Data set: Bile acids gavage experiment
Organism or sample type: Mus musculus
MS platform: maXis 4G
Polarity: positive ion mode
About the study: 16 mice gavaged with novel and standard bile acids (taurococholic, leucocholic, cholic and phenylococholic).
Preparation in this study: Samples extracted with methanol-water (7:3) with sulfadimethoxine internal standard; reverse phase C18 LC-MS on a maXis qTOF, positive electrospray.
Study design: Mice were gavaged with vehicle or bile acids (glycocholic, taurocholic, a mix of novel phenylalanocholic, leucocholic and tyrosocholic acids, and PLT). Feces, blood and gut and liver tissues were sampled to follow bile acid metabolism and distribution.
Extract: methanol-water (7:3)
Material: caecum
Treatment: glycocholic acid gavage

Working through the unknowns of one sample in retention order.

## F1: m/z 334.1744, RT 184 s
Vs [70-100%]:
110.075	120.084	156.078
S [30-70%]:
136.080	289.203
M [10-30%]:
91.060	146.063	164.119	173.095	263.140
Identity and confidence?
Best ion formula, uncertain: C17H24N3O4+. This ion alone may not settle the call. Some main peaks are unassigned, so the spectrum may be mixed.

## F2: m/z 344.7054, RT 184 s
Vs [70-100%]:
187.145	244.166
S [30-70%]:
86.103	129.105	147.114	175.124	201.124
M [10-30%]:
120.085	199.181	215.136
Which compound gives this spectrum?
No formula scored well. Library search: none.

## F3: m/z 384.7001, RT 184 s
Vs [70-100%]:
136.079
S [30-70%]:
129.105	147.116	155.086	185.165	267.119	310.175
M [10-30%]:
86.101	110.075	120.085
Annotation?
By mass alone: 155.086 C12H11+. No formula scored well. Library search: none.

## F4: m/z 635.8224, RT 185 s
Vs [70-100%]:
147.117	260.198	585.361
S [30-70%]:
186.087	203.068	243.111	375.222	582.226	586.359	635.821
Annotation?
By mass alone: 147.117 C11H15+. No formula scored well. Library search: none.

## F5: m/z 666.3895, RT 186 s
Vs [70-100%]:
209.140 [C10H17N4O+]
S [30-70%]:
110.072	147.079 [C8H9N3+•]	237.136 [C11H17N4O2+]	332.206	350.217	666.385
M [10-30%]:
201.123 [C9H17N2O3+]	215.137	430.261
What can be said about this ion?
Best ion formula, uncertain: C30H52N9O8+.

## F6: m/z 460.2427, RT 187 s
Vs [70-100%]:
199.182 [C11H23N2O+]
S [30-70%]:
86.102	173.129 [C8H17N2O2+]	187.109	201.124 [C9H17N2O3+]	203.103 [C8H15N2O4+]	215.137	229.118 [C10H17N2O4+]	231.099 [C9H15N2O5+]	235.117 [C10H19O6+]
Annotation?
Best ion formula, uncertain: C24H34N3O6+. This ion alone may not settle the call.

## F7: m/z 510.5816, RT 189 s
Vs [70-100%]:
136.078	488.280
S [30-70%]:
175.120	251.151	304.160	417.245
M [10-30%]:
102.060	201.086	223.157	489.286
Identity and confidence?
No formula scored well. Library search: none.

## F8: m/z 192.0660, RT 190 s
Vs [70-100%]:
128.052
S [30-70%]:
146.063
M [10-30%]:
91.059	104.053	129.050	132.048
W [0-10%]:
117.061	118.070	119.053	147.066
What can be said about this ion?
Losses from the precursor: CH2O2 to 146.063, CH2O2 + H2O to 128.052. No formula scored well. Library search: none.
